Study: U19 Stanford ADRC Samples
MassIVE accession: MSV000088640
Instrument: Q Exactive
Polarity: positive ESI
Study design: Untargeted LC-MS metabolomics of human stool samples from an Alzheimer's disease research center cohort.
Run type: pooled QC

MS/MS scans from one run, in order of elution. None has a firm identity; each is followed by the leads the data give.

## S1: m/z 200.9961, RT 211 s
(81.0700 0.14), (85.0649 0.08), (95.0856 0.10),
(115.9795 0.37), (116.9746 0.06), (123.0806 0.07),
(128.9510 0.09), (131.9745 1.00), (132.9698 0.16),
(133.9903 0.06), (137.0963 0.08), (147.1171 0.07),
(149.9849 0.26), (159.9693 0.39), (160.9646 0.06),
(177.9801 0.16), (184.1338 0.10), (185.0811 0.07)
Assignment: Likely inorganic or metal-containing ion.

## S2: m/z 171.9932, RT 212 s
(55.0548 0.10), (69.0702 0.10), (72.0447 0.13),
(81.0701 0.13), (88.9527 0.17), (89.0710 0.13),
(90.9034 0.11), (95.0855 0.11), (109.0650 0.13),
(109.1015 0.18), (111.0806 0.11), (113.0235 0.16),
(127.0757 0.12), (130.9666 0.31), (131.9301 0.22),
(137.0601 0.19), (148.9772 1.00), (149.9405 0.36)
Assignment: Unassigned.

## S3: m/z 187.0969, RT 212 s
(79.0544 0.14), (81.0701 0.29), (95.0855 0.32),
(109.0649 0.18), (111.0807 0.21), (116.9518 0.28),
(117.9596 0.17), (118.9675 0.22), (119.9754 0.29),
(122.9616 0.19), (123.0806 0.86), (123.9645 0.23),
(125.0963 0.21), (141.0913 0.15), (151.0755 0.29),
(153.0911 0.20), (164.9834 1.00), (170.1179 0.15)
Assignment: Likely formula C9H14O4 ([M+H]+, ion C9H15O4+).

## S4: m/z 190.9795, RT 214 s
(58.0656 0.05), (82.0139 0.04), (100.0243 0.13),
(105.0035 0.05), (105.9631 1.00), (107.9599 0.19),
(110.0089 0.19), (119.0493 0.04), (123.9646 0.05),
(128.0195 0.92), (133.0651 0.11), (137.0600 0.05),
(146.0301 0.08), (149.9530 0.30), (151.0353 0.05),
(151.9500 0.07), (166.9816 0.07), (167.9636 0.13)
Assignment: No confident match or formula.

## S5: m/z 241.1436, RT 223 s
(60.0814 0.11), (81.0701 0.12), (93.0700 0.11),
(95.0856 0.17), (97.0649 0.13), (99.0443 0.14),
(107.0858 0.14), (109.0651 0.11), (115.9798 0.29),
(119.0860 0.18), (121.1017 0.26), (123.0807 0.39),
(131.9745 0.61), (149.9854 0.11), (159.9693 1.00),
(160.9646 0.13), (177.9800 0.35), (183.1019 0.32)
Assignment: Ion formula probably C13H21O4+. Some main peaks are unassigned, so the spectrum may be mixed.

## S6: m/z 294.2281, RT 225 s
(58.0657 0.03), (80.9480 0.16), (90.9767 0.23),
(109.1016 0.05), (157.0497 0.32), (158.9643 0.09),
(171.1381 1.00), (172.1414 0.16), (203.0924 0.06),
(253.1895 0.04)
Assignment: Likely formula C14H28O5 ([M+NH4]+, ion C14H32NO5+). Some main peaks are unassigned, so the spectrum may be mixed.

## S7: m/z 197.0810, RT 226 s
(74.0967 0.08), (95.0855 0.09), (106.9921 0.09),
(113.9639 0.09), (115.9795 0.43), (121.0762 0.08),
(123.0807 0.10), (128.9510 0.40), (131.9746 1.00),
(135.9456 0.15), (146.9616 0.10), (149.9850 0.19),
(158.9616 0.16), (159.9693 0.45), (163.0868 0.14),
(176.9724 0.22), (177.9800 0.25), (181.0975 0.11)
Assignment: Ion formula probably C10H13O4+. Some main peaks are unassigned, so the spectrum may be mixed.

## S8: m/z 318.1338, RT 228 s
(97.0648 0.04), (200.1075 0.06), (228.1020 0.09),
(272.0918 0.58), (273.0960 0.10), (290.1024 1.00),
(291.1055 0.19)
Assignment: Likely formula C17H19NO5 ([M+H]+, ion C17H20NO5+).
Annotated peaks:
97.0648 C6H9O+
200.1075 C13H14NO+
228.1020 C14H14NO2+ (C3H6O3 lost)
272.0918 C15H14NO4+ (C2H6O lost)
290.1024 C15H16NO5+ (C2H4 lost)

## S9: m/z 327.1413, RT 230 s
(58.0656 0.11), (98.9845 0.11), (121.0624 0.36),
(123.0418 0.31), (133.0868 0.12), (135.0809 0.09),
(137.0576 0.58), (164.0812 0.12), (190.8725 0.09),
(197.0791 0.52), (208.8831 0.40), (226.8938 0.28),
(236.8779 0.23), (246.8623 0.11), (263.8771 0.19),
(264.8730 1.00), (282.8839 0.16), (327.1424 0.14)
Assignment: Ion formula probably C14H24NaO7+. This spectrum alone may not be enough to confirm it. Some main peaks are unassigned, so the spectrum may be mixed.

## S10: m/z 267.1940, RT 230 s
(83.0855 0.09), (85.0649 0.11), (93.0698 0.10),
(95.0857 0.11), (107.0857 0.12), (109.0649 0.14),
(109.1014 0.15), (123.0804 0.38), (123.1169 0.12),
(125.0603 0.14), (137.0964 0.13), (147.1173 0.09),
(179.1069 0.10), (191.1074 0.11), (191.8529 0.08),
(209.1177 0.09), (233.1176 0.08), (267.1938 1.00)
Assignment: By mass alone: 137.0964 C9H13O+, 123.1169 C9H15+, 123.0804 C8H11O+, 109.1014 C8H13+, 109.0649 C7H9O+, 107.0857 C8H11+, 95.0857 C7H11+, 93.0698 C7H9+, 85.0649 C5H9O+, 83.0855 C6H11+.

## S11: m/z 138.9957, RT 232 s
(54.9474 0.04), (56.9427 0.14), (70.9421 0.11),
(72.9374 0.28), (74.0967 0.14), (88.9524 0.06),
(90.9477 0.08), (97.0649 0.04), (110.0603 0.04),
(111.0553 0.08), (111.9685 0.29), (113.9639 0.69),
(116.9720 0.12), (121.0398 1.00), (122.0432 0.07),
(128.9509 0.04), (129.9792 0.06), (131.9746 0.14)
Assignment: Likely inorganic or metal-containing ion.

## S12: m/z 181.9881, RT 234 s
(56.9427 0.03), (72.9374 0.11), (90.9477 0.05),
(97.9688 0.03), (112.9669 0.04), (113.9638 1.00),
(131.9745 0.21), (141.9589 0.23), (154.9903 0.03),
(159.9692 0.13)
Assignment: Likely inorganic or metal-containing ion.

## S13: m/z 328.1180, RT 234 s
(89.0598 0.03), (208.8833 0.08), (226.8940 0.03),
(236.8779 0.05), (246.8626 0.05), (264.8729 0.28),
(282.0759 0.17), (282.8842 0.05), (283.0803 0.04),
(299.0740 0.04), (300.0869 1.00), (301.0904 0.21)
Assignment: Formula candidates: C18H18NO5+, score 0.71. The first would be C18H17NO5 as [M+H]+. Under C18H18NO5+: fragments: 300.0869 C16H14NO5+, 282.0759 C16H12NO4+. Losses from the precursor: C2H4 to 300.0869, C2H6O to 282.0759.

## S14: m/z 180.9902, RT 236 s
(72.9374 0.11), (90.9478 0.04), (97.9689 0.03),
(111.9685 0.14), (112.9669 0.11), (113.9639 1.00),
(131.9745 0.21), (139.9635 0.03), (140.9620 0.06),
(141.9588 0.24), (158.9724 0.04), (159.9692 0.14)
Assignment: Likely inorganic or metal-containing ion.

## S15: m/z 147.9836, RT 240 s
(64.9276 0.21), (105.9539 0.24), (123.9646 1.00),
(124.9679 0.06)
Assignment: Likely inorganic or metal-containing ion.

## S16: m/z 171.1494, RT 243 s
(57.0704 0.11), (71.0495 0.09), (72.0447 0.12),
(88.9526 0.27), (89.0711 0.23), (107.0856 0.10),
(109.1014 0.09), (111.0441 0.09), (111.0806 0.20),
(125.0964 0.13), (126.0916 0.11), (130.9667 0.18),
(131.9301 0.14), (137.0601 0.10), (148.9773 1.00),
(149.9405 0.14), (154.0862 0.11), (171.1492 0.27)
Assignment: Ion formula probably C9H19N2O+. Some main peaks are unassigned, so the spectrum may be mixed.

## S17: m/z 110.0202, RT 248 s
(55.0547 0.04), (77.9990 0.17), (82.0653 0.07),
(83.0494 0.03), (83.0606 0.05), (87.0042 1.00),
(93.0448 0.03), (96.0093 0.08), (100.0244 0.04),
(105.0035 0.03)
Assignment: Likely magnesium adduct ion: MgC2H4N3O+. A better scan would help confirm this.

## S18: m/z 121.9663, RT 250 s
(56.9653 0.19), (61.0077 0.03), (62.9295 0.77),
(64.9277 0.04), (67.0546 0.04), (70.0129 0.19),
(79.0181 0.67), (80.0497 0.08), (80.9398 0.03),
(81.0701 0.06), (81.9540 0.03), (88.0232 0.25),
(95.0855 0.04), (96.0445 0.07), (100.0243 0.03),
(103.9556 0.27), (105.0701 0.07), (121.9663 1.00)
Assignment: Losses from the precursor: H2O to 103.9556.

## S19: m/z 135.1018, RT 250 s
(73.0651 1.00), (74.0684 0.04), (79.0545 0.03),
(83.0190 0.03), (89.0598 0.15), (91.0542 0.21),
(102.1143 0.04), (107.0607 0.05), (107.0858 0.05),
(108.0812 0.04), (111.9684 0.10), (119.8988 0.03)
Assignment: [M+H]+ of C6H14O3, probably 2-(2-Ethoxyethoxy)ethanol, CCOCCOCCO. Class: Organooxygen compounds. A better scan would help confirm this.
Annotated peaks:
73.0651 C4H9O+ (C2H6O2 lost)
89.0598 C4H9O2+ (C2H6O lost)
Possible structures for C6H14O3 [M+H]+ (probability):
2-(2-Ethoxyethoxy)ethanol, CCOCCOCCO, p=0.78
none of these, p=0.22

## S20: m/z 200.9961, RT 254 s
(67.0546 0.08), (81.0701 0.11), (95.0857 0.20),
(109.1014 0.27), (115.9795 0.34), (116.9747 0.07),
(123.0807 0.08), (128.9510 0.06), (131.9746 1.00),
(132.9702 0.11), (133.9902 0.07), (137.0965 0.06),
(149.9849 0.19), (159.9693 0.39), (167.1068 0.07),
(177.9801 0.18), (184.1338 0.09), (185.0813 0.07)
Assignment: Likely inorganic or metal-containing ion.

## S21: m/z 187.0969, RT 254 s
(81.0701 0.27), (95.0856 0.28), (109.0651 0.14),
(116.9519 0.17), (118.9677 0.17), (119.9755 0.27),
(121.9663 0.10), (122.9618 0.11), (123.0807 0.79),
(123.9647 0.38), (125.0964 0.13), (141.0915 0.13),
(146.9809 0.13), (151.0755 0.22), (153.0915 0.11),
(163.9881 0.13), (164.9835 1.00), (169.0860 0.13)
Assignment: Likely formula C9H14O4 ([M+H]+, ion C9H15O4+). Some main peaks are unassigned, so the spectrum may be mixed.

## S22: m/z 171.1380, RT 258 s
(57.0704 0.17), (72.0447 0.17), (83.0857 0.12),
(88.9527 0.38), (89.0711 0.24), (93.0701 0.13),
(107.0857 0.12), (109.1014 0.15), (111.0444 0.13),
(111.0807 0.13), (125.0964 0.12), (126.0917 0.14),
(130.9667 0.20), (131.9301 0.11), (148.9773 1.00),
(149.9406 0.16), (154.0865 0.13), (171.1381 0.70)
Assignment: Likely formula C10H18O2 ([M+H]+, ion C10H19O2+). Some main peaks are unassigned, so the spectrum may be mixed.

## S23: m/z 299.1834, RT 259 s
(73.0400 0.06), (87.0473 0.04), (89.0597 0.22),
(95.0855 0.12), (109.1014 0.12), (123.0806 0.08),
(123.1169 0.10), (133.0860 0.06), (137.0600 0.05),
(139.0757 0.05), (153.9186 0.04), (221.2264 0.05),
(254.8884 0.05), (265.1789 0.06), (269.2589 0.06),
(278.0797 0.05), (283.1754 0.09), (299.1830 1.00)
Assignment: Likely formula C14H28O5 ([M+Na]+, ion C14H28NaO5+). This ion alone may not settle the call.
Annotated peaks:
89.0597 C4H9O2+
95.0855 C7H11+
109.1014 C8H13+
123.0806 C8H11O+
123.1169 C9H15+
133.0860 C6H13O3+
137.0600 C8H9O2+
139.0757 C8H11O2+
299.1830 C14H28NaO5+ (precursor)

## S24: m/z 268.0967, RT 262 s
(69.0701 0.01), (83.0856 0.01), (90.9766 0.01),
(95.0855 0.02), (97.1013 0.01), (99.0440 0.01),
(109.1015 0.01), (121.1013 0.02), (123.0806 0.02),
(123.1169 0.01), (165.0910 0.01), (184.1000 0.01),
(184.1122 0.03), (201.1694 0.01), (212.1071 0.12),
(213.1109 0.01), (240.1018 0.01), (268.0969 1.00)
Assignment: Ion formula probably C16H14NO3+.

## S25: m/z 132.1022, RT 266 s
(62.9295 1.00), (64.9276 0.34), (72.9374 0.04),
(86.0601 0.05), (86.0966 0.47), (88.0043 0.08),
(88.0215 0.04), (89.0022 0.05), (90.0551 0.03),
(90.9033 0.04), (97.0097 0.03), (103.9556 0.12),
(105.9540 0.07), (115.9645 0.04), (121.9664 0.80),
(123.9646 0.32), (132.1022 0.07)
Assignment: Likely formula C6H13NO2 ([M+H]+, ion C6H14NO2+). Some main peaks are unassigned, so the spectrum may be mixed.
